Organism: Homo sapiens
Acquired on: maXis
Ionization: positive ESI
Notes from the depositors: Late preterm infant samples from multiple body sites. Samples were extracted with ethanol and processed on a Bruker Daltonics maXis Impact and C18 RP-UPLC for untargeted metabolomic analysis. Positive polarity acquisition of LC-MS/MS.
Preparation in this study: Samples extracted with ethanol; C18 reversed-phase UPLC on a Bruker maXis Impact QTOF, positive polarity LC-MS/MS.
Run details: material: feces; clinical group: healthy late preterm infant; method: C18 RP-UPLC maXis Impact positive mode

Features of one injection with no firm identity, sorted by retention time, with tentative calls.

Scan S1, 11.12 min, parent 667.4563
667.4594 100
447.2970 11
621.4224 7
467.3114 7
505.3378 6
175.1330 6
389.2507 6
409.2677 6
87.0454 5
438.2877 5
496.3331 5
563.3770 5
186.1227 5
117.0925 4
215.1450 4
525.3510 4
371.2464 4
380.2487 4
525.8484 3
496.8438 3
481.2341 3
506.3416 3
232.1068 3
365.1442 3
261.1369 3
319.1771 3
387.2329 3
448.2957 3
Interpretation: Low-mass fragments fit 117.0925 C6H13O2+, 87.0454 C4H7O2+.

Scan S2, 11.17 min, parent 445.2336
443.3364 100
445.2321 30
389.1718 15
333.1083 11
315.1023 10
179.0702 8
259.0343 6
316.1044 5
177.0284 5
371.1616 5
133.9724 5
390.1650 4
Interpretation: Tentative composition C20H39NaO7P+. Some main peaks are unassigned, so the spectrum may be mixed.

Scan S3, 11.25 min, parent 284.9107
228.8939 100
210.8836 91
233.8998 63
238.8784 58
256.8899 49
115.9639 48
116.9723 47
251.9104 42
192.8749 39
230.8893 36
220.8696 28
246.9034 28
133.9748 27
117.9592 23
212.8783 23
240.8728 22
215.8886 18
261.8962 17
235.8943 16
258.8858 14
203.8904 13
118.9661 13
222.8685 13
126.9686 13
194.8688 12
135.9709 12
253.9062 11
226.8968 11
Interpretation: Reads as inorganic or metal-containing ion.
